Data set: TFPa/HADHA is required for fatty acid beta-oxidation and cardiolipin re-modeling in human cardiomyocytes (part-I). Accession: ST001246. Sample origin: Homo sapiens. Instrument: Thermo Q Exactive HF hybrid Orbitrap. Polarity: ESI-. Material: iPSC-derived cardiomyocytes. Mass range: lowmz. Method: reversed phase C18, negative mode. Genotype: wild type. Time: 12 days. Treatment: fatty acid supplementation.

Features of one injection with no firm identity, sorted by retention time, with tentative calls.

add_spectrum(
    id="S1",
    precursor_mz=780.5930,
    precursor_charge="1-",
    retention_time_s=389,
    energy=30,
    peak_list=[(780.5934, 34, "C45H83NO7P- (precursor)"), (466.3300, 14, "C23H49NO6P-"), (448.3209, 6), (331.2646, 100, "C22H35O2-")]
)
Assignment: Likely the lipid PE O-40:4 (C45H84NO7P, [M-H]-). Estimated probability 0.81.

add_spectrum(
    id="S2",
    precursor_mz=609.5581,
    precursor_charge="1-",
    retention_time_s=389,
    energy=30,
    peak_list=[(563.5509, 100, "C36H71N2O2- loss of CH2O2"), (527.5364, 9), (424.4224, 18), (297.2919, 11, "C18H37N2O-"), (266.1777, 9), (220.9231, 9), (217.9381, 23), (156.9631, 9), (95.9337, 9), (76.0684, 11)]
)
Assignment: Ion formula probably C37H73N2O4-. Estimated probability 0.72.

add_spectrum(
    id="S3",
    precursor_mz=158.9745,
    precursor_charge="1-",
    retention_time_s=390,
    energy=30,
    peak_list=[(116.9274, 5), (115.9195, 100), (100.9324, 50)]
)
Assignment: Likely inorganic or metal-containing ion. Estimated probability 0.80.

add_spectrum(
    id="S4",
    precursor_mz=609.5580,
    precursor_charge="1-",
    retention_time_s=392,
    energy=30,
    peak_list=[(563.5521, 100, "C36H71N2O2- loss of CH2O2"), (396.7579, 10), (304.2506, 21), (297.2907, 15, "C18H37N2O-"), (87.0930, 10, "C4H11N2-"), (75.0046, 11)]
)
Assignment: Ion formula probably C37H73N2O4-. Class: Fatty Acyls. Estimated probability 0.85.

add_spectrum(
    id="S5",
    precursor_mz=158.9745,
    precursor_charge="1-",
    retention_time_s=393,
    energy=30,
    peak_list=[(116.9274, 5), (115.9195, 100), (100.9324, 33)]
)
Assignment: Likely inorganic or metal-containing ion. Estimated probability 0.80.

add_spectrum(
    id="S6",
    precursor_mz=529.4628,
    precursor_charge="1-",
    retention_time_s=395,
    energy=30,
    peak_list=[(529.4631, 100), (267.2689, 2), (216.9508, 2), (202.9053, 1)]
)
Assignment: Ion formula C35H61O3-; adduct and structure open. This scan alone may not settle the call.

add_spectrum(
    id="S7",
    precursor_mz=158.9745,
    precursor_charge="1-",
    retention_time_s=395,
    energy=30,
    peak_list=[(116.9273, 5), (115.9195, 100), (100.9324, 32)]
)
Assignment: Likely inorganic or metal-containing ion. Estimated probability 0.80.

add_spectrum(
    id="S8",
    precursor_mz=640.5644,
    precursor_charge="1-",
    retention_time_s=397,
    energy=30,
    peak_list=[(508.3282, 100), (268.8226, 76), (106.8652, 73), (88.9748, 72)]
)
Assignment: Likely inorganic or metal-containing ion. Estimated probability 0.65.

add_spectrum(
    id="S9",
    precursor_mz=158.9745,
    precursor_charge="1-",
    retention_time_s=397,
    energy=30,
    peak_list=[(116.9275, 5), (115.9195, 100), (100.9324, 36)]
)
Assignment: Likely inorganic or metal-containing ion. Estimated probability 0.80.

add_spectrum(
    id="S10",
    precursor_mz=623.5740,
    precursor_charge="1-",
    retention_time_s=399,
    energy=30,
    peak_list=[(577.5718, 100), (563.5532, 58, "C36H71N2O2- loss of C2H4O2"), (325.3217, 33, "C20H41N2O-"), (312.0496, 8), (311.3073, 15, "C19H39N2O-"), (122.0760, 8), (87.1111, 8)]
)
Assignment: Ion formula C38H75N2O4-; adduct and structure open. This scan alone may not settle the call. Estimated probability 0.92.

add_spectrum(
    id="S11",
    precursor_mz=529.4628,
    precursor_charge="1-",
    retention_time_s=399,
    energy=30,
    peak_list=[(529.4630, 100, "C35H61O3- (precursor)"), (311.2950, 1, "C20H39O2-"), (267.2701, 2, "C18H35O-")]
)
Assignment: Likely Irganox 1076, CCCCCCCCCCCCCCCCCCOC(=O)CCc1cc(C(C)(C)C)c(O)c(C(C)(C)C)c1 or a close isomer (C35H62O3, [M-H]-). Class: Fatty Acyls. Estimated probability 0.73.
Candidates for C35H62O3 [M-H]-, with the chance of each: Irganox 1076, CCCCCCCCCCCCCCCCCCOC(=O)CCc1cc(C(C)(C)C)c(O)c(C(C)(C)C)c1 (33%) | octadecyl 3-(2,3-ditert-butyl-4-hydroxyphenyl)propanoate, CCCCCCCCCCCCCCCCCCOC(=O)CCc1ccc(O)c(C(C)(C)C)c1C(C)(C)C (7%) | octadecyl 3-(2,6-ditert-butyl-4-hydroxyphenyl)propanoate, CCCCCCCCCCCCCCCCCCOC(=O)CCc1c(C(C)(C)C)cc(O)cc1C(C)(C)C (6%) | CCCCCCCCCCCC(CCCCCC)OC(=O)CCc1cc(C(C)(C)C)c(O)c(C(C)(C)C)c1 (4%) | octadecyl 3-(2,5-ditert-butyl-4-hydroxyphenyl)propanoate, CCCCCCCCCCCCCCCCCCOC(=O)CCc1cc(C(C)(C)C)c(O)cc1C(C)(C)C (3%) | not listed (47%)

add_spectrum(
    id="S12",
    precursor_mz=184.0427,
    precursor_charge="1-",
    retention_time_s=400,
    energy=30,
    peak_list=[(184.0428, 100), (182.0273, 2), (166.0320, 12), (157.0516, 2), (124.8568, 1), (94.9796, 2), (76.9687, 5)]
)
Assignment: Losses from the precursor: H2O to 166.0320. Formula: undetermined. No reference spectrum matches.

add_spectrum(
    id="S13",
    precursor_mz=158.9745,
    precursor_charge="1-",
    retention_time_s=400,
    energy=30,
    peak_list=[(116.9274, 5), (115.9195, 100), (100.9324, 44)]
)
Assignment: Likely inorganic or metal-containing ion. Estimated probability 0.80.

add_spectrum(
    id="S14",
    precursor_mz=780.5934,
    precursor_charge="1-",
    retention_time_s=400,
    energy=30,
    peak_list=[(780.5930, 50, "C45H83NO7P- (precursor)"), (464.3143, 9, "C23H47NO6P-"), (436.2838, 9, "C21H43NO6P-"), (361.3115, 100, "C24H41O2-"), (361.2607, 3), (335.2957, 43, "C22H39O2-"), (333.2802, 97, "C22H37O2-"), (140.0111, 6, "C2H7NO4P-"), (78.9576, 9)]
)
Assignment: A weak lead: PE O-40:4, C45H84NO7P, [M-H]-. Estimated probability 0.52.

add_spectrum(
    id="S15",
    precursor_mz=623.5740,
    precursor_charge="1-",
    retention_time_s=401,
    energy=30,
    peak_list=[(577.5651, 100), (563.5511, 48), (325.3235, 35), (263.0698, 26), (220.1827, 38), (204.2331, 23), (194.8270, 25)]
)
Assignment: Ion formula C38H75N2O4-; adduct and structure open.

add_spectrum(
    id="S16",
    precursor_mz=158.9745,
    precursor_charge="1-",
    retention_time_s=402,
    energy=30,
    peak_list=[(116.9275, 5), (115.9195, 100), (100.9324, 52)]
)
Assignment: Likely inorganic or metal-containing ion. Estimated probability 0.80.

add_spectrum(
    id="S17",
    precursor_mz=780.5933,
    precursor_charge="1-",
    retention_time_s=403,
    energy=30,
    peak_list=[(780.5916, 33, "C45H83NO7P- (precursor)"), (464.3143, 7, "C23H47NO6P-"), (446.3042, 3), (436.2832, 4), (361.3115, 56, "C24H41O2-"), (335.2962, 5, "C22H39O2-"), (333.2802, 100, "C22H37O2-"), (196.0378, 4), (140.0107, 3), (78.9577, 5)]
)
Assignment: A weak lead: PE O-40:4, C45H84NO7P, [M-H]-. Estimated probability 0.52.

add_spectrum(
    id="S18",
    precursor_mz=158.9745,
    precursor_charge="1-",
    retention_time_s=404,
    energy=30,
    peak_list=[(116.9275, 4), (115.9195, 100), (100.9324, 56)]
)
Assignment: Likely inorganic or metal-containing ion. Estimated probability 0.80.

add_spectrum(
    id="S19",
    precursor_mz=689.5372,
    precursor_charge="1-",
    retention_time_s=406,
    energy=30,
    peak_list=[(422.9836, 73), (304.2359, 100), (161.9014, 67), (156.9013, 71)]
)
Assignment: Likely inorganic or metal-containing ion. Estimated probability 0.65.
